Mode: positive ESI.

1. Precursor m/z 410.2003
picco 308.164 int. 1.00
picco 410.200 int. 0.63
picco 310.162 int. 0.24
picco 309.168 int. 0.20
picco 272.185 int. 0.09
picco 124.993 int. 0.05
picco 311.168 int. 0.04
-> Candidate ion formulas, none certain: C21H32NO5S+ (score 0.40, explains 68%). Eluted at 0.9 min.

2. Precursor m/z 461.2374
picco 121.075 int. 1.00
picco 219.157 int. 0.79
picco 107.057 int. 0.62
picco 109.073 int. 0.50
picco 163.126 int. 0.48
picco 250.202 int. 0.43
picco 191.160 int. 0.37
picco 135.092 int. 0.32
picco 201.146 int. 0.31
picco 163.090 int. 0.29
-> Small ions: 135.092 C8H11N2+. Eluted at 0.7 min.

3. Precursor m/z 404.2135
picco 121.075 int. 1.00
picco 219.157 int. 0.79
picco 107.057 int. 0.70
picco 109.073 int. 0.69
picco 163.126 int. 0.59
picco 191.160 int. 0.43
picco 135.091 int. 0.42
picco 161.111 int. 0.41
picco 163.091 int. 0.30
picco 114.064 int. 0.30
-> Small ions: 135.091 C8H11N2+. Eluted at 0.7 min.

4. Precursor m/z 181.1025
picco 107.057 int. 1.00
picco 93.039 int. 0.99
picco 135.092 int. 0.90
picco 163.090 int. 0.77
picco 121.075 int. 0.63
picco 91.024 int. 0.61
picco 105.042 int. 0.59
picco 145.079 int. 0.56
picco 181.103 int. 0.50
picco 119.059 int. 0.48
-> Not annotated. Eluted at 0.6 min.

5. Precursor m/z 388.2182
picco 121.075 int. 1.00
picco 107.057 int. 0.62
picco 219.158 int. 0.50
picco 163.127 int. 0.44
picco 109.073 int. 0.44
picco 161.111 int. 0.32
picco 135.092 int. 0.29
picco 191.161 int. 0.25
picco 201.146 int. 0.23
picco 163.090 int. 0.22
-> Small ions: 135.092 C8H11N2+. Eluted at 0.7 min.

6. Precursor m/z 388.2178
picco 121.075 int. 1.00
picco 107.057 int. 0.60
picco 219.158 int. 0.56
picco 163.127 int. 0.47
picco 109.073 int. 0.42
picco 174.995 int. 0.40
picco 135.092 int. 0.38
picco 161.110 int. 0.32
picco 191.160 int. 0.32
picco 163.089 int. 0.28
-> Small ions: 135.092 C8H11N2+. Eluted at 0.9 min.

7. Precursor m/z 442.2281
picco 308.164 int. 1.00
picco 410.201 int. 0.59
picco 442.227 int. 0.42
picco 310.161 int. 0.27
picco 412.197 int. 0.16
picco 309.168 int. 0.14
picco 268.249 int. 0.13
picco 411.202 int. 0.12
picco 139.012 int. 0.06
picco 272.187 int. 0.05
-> Mass differences fit CH4O to 410.201. Eluted at 0.8 min.

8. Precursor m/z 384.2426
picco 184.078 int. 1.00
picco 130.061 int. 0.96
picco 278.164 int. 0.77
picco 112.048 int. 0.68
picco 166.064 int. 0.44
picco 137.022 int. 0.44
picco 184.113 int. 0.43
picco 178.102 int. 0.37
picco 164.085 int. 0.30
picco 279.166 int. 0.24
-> Not annotated. Eluted at 0.3 min.

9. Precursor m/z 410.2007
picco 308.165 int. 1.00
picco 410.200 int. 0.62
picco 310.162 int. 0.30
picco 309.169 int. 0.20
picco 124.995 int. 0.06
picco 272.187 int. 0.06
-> Candidate ion formulas, none certain: C21H32NO5S+ (score 0.53, explains 81%). The first would be C21H31NO5S as [M+H]+. Assuming C21H32NO5S+: assigned ions: 310.162 C20H24NS+, 308.165 C20H22NO2+, 272.187 C14H26NO4+. Eluted at 0.9 min.

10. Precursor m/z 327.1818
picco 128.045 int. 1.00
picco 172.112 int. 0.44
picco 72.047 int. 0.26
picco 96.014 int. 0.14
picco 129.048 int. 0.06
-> Small ions: 172.112 C12H14N+. Candidate ion formulas, none certain: C18H23N4O2+ (score 0.08, explains 39%). Eluted at 0.4 min.

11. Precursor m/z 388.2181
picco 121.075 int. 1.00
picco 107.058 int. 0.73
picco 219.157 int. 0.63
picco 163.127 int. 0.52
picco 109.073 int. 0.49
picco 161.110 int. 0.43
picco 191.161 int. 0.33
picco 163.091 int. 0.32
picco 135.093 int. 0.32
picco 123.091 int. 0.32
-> No annotation. Eluted at 0.8 min.

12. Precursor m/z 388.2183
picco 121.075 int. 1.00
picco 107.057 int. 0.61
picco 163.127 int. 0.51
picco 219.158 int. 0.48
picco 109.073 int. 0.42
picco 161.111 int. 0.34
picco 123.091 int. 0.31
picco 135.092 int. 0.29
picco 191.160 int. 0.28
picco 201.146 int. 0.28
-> Small ions: 135.092 C8H11N2+, 123.091 C7H11N2+. Eluted at 0.8 min.

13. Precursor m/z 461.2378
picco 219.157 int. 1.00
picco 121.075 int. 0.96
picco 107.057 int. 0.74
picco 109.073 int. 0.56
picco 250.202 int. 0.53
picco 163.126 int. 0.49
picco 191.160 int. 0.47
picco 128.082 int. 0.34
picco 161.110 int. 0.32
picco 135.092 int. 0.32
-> Small ions: 128.082 C5H10N3O+. Eluted at 0.7 min.

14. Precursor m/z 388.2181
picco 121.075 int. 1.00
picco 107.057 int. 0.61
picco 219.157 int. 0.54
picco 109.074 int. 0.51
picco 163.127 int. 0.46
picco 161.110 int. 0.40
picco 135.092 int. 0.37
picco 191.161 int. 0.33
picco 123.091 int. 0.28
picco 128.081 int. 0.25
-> Small ions: 135.092 C8H11N2+, 128.081 C5H10N3O+. Eluted at 0.8 min.

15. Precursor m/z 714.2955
picco 714.296 int. 1.00 C36H45N5NaO7S+ precursor
picco 381.122 int. 0.01
picco 407.165 int. 0.01
picco 617.127 int. 0.01
picco 587.192 int. 0.01 C29H32N4NaO6S+ loss of C7H13NO
picco 306.089 int. 0.01
picco 442.230 int. 0.01
picco 608.257 int. 0.01 C34H39N3NaO4S+ loss of C2H6N2O3
picco 483.201 int. 0.01
-> Ion formula probably C36H45N5NaO7S+. (p = 0.70). Eluted at 0.8 min.
Structure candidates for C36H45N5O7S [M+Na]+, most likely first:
  Ulongamide C, CCCC1NC(=O)c2csc(n2)C(C)NC(=O)C(Cc2ccccc2)N(C)C(=O)C(Cc2ccc(O)cc2)N(C)C(=O)C(C)OC(=O)C1C 0.27
  none of these 0.73

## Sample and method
Organism or sample type: Moorena bouillonii
MS platform: impact HD
Extract: dichloromethane-methanol (2:1)
Setting: Solomon Islands
Material: cyanobacterial biomass
Shrimp association: shrimp
Title: Moorena bouillonii extracts
Keywords: Cyanobacterium, Moorena bouillonii
